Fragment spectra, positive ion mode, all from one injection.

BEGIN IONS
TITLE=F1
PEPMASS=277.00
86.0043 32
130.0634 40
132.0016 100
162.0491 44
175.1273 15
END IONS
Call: Reads as inorganic or metal-containing ion. This scan alone may not settle the call. (p = 0.78). Retention time: 6.2 min.

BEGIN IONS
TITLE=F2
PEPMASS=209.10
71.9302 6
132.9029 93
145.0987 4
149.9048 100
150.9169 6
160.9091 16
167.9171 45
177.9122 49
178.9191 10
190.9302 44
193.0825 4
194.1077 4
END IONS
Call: Reads as inorganic or metal-containing ion. (p = 0.80). Retention time: 6.3 min.

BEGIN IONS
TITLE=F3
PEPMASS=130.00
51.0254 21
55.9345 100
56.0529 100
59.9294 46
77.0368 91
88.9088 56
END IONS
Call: Reads as inorganic or metal-containing ion. This scan alone may not settle the call. (p = 0.78). Retention time: 6.2 min.

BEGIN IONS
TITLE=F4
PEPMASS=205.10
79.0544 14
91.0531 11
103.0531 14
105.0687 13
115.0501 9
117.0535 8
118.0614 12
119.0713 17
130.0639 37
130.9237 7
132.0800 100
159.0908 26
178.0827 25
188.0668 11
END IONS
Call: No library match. Formula: undetermined. Low-mass fragments fit 115.0501 C4H7N2O2+, 79.0544 C6H7+. Retention time: 6.2 min.

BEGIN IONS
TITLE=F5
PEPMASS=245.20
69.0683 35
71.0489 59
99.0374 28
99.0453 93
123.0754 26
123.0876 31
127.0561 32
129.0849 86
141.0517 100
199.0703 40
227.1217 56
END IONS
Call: Reads as inorganic or metal-containing ion. This scan alone may not settle the call. (p = 0.78). Retention time: 6.3 min.

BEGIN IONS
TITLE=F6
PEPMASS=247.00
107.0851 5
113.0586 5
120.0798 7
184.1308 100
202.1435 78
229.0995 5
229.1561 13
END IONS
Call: Reads as inorganic or metal-containing ion. This scan alone may not settle the call. (p = 0.78). Retention time: 6.3 min.

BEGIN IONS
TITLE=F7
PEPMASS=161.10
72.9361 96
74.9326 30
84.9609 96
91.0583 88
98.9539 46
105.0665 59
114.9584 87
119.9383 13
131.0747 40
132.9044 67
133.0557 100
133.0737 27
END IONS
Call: Reads as inorganic or metal-containing ion. This scan alone may not settle the call. (p = 0.78). Retention time: 6.2 min.

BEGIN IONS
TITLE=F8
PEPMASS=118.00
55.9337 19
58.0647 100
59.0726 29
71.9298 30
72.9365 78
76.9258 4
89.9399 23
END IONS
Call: Reads as inorganic or metal-containing ion. (p = 0.80). Retention time: 6.2 min.

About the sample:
Organism: Mus musculus
Mass spectrometer: ABI Sciex 5600 TripleTOF
Preparation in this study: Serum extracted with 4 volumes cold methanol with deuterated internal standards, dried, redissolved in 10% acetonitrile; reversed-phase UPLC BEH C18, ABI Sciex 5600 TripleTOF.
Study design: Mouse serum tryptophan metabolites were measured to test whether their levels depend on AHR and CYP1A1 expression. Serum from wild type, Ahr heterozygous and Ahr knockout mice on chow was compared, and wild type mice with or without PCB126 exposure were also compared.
Treatment: none (chow diet)
Material: serum
Genotype: wild type
Sample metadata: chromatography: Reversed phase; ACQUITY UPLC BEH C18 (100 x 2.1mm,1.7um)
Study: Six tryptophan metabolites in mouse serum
